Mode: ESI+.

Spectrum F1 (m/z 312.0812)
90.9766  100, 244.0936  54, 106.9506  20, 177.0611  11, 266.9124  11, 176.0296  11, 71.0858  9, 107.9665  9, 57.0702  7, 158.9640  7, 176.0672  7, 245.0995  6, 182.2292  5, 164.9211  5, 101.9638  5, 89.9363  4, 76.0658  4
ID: By mass alone: 71.0858 C5H11+, 57.0702 C4H9+. Formula: undetermined. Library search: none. Elutes at 0.3 min.

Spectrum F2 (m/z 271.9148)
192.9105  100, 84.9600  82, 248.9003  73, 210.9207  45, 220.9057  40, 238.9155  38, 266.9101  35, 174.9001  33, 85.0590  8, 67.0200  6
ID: Likely inorganic or metal-containing ion. Elutes at 0.6 min.

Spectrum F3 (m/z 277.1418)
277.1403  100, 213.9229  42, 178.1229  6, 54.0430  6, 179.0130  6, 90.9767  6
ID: Likely inorganic or metal-containing ion. A better scan would help confirm this. Elutes at 2.6 min.

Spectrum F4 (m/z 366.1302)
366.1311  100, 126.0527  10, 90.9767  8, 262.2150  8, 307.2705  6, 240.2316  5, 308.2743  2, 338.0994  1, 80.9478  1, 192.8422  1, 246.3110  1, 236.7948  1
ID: Composition C19H21NNaO5+; not identified further. Another ion of the same compound would help confirm this. Elutes at 4.2 min.

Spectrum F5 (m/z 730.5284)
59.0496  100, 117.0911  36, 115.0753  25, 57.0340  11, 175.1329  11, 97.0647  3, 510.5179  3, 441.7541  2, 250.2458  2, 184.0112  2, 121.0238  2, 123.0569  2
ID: Tentative composition C36H76NO13+. Elutes at 5.1 min.
Chance of each structure for C36H72O13 [M+NH4]+: 0.12 CC(O)COC(C)COC(C)COC(C)COC(C)COC(C)COC(C)COC(C)COC(C)COC(C)COC(C)COCC1CO1 (in silico); 0.88 other
Peak formulas, by exact mass: 57.0340 C3H5O+; 59.0496 C3H7O+; 115.0753 C6H11O2+; 117.0911 C6H13O2+; 175.1329 C9H19O3+

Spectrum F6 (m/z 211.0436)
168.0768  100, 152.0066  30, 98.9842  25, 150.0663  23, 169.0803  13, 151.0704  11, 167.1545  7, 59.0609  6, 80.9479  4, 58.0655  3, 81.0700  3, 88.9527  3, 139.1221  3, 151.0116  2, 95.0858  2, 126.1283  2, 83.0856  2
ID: By mass alone: 59.0609 C2H7N2+. Formula: undetermined. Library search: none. Elutes at 5.1 min.

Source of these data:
Species: Mus musculus
Acquired on: Q Exactive
Study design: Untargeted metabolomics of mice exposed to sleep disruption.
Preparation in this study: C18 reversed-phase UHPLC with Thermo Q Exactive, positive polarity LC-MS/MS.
Run details: material: standard mix; run type: standard; strain: C57BL/6N; method: C18 reversed-phase UHPLC, positive mode, Q Exactive
Data set: ONR MouseStudy
Accession: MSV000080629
